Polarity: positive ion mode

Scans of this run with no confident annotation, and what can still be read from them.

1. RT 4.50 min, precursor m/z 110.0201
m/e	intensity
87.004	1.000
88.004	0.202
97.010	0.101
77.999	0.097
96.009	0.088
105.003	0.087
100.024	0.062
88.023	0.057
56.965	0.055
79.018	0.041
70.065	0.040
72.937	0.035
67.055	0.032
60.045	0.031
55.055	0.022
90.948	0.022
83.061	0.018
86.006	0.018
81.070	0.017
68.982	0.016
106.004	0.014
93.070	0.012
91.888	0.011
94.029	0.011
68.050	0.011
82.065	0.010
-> Reads as magnesium adduct ion (MgC2H4N3O+). Estimated probability 0.91.

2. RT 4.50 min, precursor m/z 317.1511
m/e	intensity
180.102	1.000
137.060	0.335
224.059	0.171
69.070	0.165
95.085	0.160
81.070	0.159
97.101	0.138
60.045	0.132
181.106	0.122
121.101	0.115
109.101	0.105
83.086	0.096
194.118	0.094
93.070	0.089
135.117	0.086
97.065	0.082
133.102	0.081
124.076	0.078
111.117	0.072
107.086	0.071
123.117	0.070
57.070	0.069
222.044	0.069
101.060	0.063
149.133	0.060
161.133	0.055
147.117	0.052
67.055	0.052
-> Fragments with one fitting formula: 161.133 C12H17+, 149.133 C11H17+, 147.117 C11H15+, 137.060 C8H9O2+, 135.117 C10H15+, 133.102 C10H13+, 124.076 C7H10NO+, 123.117 C9H15+, 121.101 C9H13+, 111.117 C8H15+, 109.101 C8H13+, 107.086 C8H11+, 101.060 C5H9O2+, 97.101 C7H13+, 97.065 C6H9O+, 95.085 C7H11+, 93.070 C7H9+, 83.086 C6H11+, 81.070 C6H9+, 69.070 C5H9+, 67.055 C5H7+, 60.045 C2H6NO+, 57.070 C4H9+.

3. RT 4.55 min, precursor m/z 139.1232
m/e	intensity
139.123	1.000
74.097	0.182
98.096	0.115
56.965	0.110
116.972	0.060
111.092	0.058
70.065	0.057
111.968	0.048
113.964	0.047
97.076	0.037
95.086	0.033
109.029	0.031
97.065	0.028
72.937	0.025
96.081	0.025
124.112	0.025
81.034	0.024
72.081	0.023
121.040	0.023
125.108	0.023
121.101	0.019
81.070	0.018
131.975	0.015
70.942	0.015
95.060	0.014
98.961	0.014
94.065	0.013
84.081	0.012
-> Tentative composition C8H15N2+. This spectrum alone may not be enough to confirm it. Estimated probability 0.73.
Peaks: 139.123 = C8H15N2+ (precursor) | 125.108 = C7H13N2+ (CH2 lost) | 111.092 = C6H11N2+ (C2H4 lost) | 98.096 = C6H12N+ (C2H3N lost) | 97.076 = C5H9N2+ (C3H6 lost) | 96.081 = C6H10N+ (C2H5N lost) | 95.086 = C7H11+ (CH4N2 lost) | 95.060 = C5H7N2+ (C3H8 lost) | 94.065 = C6H8N+ (C2H7N lost) | 84.081 = C5H10N+ (C3H5N lost) | 81.070 = C6H9+ (C2H6N2 lost) | 74.097 = C4H12N+ (C4H3N lost) | 72.081 = C4H10N+ (C4H5N lost) | 70.065 = C4H8N+ (C4H7N lost)

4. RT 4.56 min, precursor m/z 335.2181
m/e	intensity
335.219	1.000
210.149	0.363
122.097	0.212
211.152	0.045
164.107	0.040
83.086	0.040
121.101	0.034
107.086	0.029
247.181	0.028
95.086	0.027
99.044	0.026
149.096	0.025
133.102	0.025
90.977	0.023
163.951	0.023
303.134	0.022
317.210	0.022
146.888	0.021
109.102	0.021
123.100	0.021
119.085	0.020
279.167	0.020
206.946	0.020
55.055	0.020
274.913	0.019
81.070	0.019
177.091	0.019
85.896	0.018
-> Tentative composition C18H32NaO4+. A better scan would help confirm this.

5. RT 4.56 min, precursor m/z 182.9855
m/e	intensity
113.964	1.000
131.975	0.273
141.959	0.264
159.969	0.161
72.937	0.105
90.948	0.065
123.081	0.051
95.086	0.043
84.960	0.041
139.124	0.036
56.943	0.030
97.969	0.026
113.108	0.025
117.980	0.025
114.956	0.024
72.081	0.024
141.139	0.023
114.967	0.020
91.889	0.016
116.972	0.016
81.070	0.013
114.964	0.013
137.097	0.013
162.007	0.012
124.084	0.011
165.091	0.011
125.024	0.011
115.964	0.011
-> Reads as inorganic or metal-containing ion. Estimated probability 0.80.

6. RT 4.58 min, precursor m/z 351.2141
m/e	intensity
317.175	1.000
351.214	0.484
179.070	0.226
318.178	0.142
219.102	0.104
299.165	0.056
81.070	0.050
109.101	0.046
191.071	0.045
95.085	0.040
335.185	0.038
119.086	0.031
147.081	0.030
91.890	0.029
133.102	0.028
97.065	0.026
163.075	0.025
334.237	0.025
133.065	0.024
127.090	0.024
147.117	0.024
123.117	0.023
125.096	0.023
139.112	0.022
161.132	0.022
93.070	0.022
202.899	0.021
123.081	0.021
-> Tentative composition C18H32NaO5+.

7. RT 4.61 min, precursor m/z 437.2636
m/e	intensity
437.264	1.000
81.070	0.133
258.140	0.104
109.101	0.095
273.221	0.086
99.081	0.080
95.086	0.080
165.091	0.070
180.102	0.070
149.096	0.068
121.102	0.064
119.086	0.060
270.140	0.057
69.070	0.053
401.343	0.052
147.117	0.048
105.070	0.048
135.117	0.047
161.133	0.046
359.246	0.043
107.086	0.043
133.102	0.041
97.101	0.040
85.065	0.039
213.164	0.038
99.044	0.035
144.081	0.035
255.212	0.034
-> Fragments with one fitting formula: 165.091 C10H13O2+, 161.133 C12H17+, 149.096 C10H13O+, 147.117 C11H15+, 144.081 C10H10N+, 135.117 C10H15+, 133.102 C10H13+, 121.102 C9H13+, 119.086 C9H11+, 109.101 C8H13+, 107.086 C8H11+, 105.070 C8H9+, 99.081 C6H11O+, 99.044 C5H7O2+, 97.101 C7H13+, 95.086 C7H11+, 85.065 C5H9O+, 81.070 C6H9+, 69.070 C5H9+. Candidate ion formulas, none certain: C23H37N2O6+ 0.10.

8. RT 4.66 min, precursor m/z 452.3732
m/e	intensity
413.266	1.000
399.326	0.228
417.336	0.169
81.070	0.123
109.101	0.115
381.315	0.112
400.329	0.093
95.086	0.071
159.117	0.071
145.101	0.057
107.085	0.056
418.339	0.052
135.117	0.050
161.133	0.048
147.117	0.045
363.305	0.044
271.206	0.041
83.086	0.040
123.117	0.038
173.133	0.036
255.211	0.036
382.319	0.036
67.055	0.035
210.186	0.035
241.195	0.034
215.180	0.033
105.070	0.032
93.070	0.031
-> Tentative composition C27H50NO4+. Some main peaks are unassigned, so the spectrum may be mixed.

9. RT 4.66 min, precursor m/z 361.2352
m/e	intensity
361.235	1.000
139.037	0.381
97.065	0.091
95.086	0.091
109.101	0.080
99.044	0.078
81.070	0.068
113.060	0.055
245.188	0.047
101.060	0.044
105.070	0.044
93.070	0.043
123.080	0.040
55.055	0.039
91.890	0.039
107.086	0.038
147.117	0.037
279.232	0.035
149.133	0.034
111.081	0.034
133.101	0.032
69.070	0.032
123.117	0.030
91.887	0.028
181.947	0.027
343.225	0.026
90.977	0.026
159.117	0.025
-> A weak lead: FA 20:3;O2, C20H34O4, [M+Na]+. Estimated probability 0.51.
Peaks: 361.235 = C20H34NaO4+ (precursor) | 343.225 = C20H32NaO3+ (H2O lost) | 279.232 = C18H31O2+ (C2H3NaO2 lost) | 245.188 = C15H26NaO+ | 159.117 = C12H15+ | 149.133 = C11H17+ | 147.117 = C11H15+ | 139.037 = C5H8NaO3+ | 133.101 = C10H13+ | 123.117 = C9H15+ | 123.080 = C8H11O+ | 113.060 = C6H9O2+ | 111.081 = C7H11O+ | 109.101 = C8H13+ | 107.086 = C8H11+ | 105.070 = C8H9+ | 101.060 = C5H9O2+ | 99.044 = C5H7O2+ | 97.065 = C6H9O+ | 95.086 = C7H11+ | 93.070 = C7H9+ | 81.070 = C6H9+ | 69.070 = C5H9+ | 55.055 = C4H7+

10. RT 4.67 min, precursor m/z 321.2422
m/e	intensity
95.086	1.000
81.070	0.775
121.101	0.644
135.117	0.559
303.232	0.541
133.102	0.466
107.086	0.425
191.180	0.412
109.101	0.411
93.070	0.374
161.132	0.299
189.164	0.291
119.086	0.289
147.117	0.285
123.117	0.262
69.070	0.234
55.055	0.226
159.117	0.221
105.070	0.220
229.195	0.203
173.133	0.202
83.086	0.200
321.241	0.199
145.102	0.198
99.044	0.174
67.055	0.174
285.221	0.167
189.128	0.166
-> C20H33O3+; most likely C20H32O3 as [M+H]+. No structure assigned. Estimated probability 0.82.
Peaks: 321.241 = C20H33O3+ (precursor) | 303.232 = C20H31O2+ (H2O lost) | 285.221 = C20H29O+ (2 H2O lost) | 229.195 = C17H25+ (C3H8O3 lost) | 191.180 = C14H23+ | 189.164 = C14H21+ | 189.128 = C13H17O+ | 173.133 = C13H17+ | 161.132 = C12H17+ | 159.117 = C12H15+ | 147.117 = C11H15+ | 145.102 = C11H13+ | 135.117 = C10H15+ | 133.102 = C10H13+ | 123.117 = C9H15+ | 121.101 = C9H13+ | 119.086 = C9H11+ | 109.101 = C8H13+ | 107.086 = C8H11+ | 105.070 = C8H9+ | 99.044 = C5H7O2+ | 95.086 = C7H11+ | 93.070 = C7H9+ | 83.086 = C6H11+ | 81.070 = C6H9+ | 69.070 = C5H9+ | 67.055 = C5H7+ | 55.055 = C4H7+

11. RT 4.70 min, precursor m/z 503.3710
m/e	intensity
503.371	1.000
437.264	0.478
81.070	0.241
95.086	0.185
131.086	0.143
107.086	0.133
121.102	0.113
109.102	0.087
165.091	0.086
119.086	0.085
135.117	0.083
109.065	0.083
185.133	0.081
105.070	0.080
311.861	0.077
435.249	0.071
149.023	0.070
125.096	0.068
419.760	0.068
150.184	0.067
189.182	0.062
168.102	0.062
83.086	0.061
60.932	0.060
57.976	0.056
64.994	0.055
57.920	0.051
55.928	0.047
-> Fragments with one fitting formula: 168.102 C9H14NO2+, 135.117 C10H15+, 131.086 C10H11+, 125.096 C8H13O+, 121.102 C9H13+, 119.086 C9H11+, 109.102 C8H13+, 109.065 C7H9O+, 107.086 C8H11+, 105.070 C8H9+, 95.086 C7H11+, 83.086 C6H11+, 81.070 C6H9+.

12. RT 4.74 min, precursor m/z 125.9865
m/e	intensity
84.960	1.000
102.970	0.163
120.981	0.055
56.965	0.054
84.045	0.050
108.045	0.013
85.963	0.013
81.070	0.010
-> Reads as calcium adduct ion (CaC3H4NO2+). Estimated probability 0.65.

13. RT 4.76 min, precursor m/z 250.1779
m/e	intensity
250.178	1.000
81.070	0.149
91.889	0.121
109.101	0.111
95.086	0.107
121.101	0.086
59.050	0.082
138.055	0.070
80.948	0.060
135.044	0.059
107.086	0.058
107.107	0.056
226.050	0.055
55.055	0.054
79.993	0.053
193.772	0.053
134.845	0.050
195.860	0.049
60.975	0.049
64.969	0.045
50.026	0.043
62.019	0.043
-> The ion is C13H25NNaO2+. Another ion of the same compound would help confirm this.

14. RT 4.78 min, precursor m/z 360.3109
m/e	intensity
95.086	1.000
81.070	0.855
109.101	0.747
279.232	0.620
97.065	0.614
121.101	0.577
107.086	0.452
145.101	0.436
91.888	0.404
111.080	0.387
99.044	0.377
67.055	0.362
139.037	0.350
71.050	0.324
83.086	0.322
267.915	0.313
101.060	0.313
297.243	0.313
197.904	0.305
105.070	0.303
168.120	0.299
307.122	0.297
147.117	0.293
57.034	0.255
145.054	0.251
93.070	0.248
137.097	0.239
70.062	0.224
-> Tentative composition C20H42NO4+. Estimated probability 0.76.
Peaks: 297.243 = C18H33O3+ (C2H9NO lost) | 279.232 = C18H31O2+ (C2H11NO2 lost) | 147.117 = C11H15+ | 145.101 = C11H13+ | 137.097 = C9H13O+ | 121.101 = C9H13+ | 111.080 = C7H11O+ | 109.101 = C8H13+ | 107.086 = C8H11+ | 105.070 = C8H9+ | 101.060 = C5H9O2+ | 99.044 = C5H7O2+ | 97.065 = C6H9O+ | 95.086 = C7H11+ | 93.070 = C7H9+ | 83.086 = C6H11+ | 81.070 = C6H9+ | 71.050 = C4H7O+ | 67.055 = C5H7+ | 57.034 = C3H5O+

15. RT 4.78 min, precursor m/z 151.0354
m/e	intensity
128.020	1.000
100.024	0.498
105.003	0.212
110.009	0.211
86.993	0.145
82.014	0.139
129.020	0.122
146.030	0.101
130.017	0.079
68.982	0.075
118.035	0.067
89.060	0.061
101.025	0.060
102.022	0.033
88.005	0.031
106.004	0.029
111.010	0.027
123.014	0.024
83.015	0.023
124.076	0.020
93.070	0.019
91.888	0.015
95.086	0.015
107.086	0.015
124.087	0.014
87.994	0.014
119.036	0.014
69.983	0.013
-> Reads as magnesium adduct ion (MgC5H7N2O2+). Estimated probability 0.79.

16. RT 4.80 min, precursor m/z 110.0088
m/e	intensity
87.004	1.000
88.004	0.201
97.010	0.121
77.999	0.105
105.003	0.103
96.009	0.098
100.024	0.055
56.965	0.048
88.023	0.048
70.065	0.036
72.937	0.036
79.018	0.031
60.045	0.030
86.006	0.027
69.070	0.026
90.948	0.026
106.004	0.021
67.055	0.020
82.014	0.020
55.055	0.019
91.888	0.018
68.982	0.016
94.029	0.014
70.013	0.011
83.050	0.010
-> Reads as magnesium adduct ion (MgC3H4NO2+). Estimated probability 0.94.

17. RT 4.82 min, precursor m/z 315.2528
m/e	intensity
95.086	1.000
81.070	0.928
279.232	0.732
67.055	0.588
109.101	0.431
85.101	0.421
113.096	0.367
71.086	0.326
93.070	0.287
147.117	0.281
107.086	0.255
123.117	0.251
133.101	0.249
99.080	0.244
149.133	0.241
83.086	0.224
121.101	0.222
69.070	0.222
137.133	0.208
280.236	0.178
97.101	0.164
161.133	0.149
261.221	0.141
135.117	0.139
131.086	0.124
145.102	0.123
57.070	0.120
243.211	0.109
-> C18H35O4+; most likely C18H34O4 as [M+H]+. No structure assigned. Likely class: Fatty Acyls. Estimated probability 0.93.
Peaks: 279.232 = C18H31O2+ (2 H2O lost) | 261.221 = C18H29O+ (3 H2O lost) | 243.211 = C18H27+ (H8O4 lost) | 161.133 = C12H17+ | 149.133 = C11H17+ | 147.117 = C11H15+ | 145.102 = C11H13+ | 137.133 = C10H17+ | 135.117 = C10H15+ | 133.101 = C10H13+ | 131.086 = C10H11+ | 123.117 = C9H15+ | 121.101 = C9H13+ | 113.096 = C7H13O+ | 109.101 = C8H13+ | 107.086 = C8H11+ | 99.080 = C6H11O+ | 97.101 = C7H13+ | 95.086 = C7H11+ | 93.070 = C7H9+ | 85.101 = C6H13+ | 83.086 = C6H11+ | 81.070 = C6H9+ | 71.086 = C5H11+ | 69.070 = C5H9+ | 67.055 = C5H7+ | 57.070 = C4H9+

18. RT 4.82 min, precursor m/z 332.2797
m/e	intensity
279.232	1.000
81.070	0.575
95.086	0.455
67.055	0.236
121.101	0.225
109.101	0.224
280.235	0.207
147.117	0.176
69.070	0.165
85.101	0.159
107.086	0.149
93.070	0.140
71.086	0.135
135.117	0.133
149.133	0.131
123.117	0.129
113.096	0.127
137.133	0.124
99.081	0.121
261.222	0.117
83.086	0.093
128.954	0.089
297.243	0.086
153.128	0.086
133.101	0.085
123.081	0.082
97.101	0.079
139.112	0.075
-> C18H38NO4+; most likely C18H34O4 as [M+NH4]+. No structure assigned. Estimated probability 0.95.
Peaks: 297.243 = C18H33O3+ (H2O + NH3 lost) | 279.232 = C18H31O2+ (2 H2O + NH3 lost) | 261.222 = C18H29O+ (H9NO3 lost) | 153.128 = C10H17O+ | 149.133 = C11H17+ | 147.117 = C11H15+ | 139.112 = C9H15O+ | 137.133 = C10H17+ | 135.117 = C10H15+ | 133.101 = C10H13+ | 123.117 = C9H15+ | 123.081 = C8H11O+ | 121.101 = C9H13+ | 113.096 = C7H13O+ | 109.101 = C8H13+ | 107.086 = C8H11+ | 99.081 = C6H11O+ | 97.101 = C7H13+ | 95.086 = C7H11+ | 93.070 = C7H9+ | 85.101 = C6H13+ | 83.086 = C6H11+ | 81.070 = C6H9+ | 71.086 = C5H11+ | 69.070 = C5H9+ | 67.055 = C5H7+

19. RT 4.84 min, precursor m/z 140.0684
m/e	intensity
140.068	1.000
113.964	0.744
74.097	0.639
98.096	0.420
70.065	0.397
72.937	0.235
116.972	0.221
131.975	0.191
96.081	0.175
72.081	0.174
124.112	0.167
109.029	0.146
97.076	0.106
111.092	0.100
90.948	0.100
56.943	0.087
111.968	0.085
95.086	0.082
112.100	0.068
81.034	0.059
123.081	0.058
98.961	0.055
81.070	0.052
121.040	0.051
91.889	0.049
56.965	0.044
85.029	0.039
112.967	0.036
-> Fragments with one fitting formula: 72.081 C4H10N+, 70.065 C4H8N+.
